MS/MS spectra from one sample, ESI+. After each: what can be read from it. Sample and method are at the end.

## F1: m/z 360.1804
151.0372/100 = C8H7O3+|152.0427/18|358.1158/9|163.0703/9|196.0917/8|145.0496/7 = C6H9O4+|139.0380/7 = C7H7O3+|199.1006/6|110.0609/6|358.3467/6|83.0565/5|150.8564/5|198.0691/5|317.0666/5
Annotation: Tentative composition C20H26NO5+. RT = 66 s

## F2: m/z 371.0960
177.0537/100 = C10H9O3+ (loss of C6H10O7)|127.0371/94 = C6H7O3+|249.0587/87 = C9H13O8+ (loss of C7H6O2)|231.0464/70 = C9H11O7+ (loss of C7H8O3)|145.0487/67 = C6H9O4+|105.0164/66 = C3H5O4+|353.0878/62|217.0485/48 = C12H9O4+ (loss of C4H10O6)|289.0524/41 = C11H13O9+ (loss of C5H6O)|293.0658/29 = C14H13O7+ (loss of C2H6O3)|305.0668/27|195.0632/21 = C10H11O4+ (loss of C6H8O6)|147.0426/21 = C9H7O2+|335.0778/19
Annotation: Tentative composition C16H19O10+. Another ion of the same compound would help confirm this. RT = 78 s

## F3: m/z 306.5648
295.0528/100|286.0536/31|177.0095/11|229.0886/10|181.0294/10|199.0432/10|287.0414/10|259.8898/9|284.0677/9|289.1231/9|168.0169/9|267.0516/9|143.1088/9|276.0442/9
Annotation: No confident match or formula. RT = 78 s

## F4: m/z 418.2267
239.1493/100|418.2245/24 = C16H36NO11+ precursor|105.0326/19 = C7H5O+|209.0834/16|133.0857/15 = C6H13O3+|240.1508/12|416.2404/11|227.0943/11|373.1422/9|89.0594/8 = C4H9O2+|256.1196/8|177.0561/7|201.0122/7|149.0590/6 = C9H9O2+
Annotation: The ion is C16H36NO11+. A better scan would help confirm this. RT = 82 s

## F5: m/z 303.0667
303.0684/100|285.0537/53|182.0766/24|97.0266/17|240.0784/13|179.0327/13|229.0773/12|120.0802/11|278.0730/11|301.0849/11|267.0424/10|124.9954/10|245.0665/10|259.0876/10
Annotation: Mass differences fit H2O to 285.0537. Low-mass fragments fit 120.0802 C8H10N+. Commonly read as 120.0802 (phenylalanine immonium), though other structures fit. RT = 101 s

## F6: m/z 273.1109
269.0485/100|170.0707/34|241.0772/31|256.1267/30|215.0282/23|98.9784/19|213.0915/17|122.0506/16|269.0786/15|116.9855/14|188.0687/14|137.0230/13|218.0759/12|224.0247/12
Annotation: Tentative composition C16H17O4+. The call may need more than this one scan. Some main peaks are unassigned, so the spectrum may be mixed. RT = 156 s

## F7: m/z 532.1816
335.0906/100 = C20H15O5+ (loss of C6H15NO6)|385.1277/98|367.1115/96 = C21H19O6+ (loss of C5H11NO5)|201.0509/76|213.0533/60 = C13H9O3+|167.0701/56 = C9H11O3+|177.0541/51 = C10H9O3+|355.1177/48|303.0672/42 = C12H15O9+|368.1197/38|430.1522/31|386.1053/30 = C16H20NO10+ (loss of C10H10O)|285.0714/25 = C16H13O5+|529.2144/25
Annotation: Tentative composition C26H30NO11+. A better scan would help confirm this. RT = 174 s

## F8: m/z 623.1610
317.0625/100 = C16H13O7+|305.2474/20|127.0391/16 = C6H7O3+|323.2562/16|318.0691/14|207.0618/11 = C11H11O4+|341.2655/11|509.1374/10 = C27H25O10+ (loss of CH6O6)|95.0814/9|177.0548/8|377.0858/7 = C18H17O9+|97.0276/7 = C5H5O2+|621.2637/7|217.1551/7 = C15H21O+
Annotation: Tentative composition C28H31O16+. RT = 183 s

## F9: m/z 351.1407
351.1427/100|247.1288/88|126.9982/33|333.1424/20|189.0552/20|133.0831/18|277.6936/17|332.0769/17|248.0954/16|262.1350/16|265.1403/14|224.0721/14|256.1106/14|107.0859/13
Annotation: Mass differences fit C3H2O3 to 265.1403. Low-mass fragments fit 107.0859 C8H11+. RT = 191 s

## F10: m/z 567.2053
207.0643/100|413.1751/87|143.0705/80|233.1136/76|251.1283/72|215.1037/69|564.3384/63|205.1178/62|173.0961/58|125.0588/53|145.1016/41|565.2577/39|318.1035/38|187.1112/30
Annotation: Ranked ion formulas (unconfirmed): C28H31N4O9+ (score 0.12, explains 82%). RT = 219 s

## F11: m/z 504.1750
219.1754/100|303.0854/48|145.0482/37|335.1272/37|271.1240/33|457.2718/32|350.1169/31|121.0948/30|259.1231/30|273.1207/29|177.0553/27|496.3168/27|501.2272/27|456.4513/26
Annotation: Low-mass fragments fit 121.0948 C4H13N2O2+. RT = 256 s

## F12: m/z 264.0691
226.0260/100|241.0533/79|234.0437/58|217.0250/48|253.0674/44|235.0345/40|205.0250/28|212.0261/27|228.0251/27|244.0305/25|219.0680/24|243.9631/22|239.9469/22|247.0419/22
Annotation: Mass differences fit NH3 to 247.0419. RT = 360 s

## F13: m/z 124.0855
124.0855/100 = C6H10N3+ precursor|83.0585/2 = C4H7N2+ (loss of C2H3N)|115.9601/1
Annotation: Tentative composition C6H10N3+. Possibly formed in the source. RT = 766 s

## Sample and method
Sample origin: Citrus sinensis
Mass spectrometer: maXis 4G
Preparation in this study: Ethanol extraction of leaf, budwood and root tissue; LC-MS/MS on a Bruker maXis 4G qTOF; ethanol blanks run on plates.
Sample: disease rating: 2.5; strain: Parson Brown scion; setting: orchard grove; material: Budwood; extract: ethanol; health: Survivor; genotype: rootstock Sour Orange
Title: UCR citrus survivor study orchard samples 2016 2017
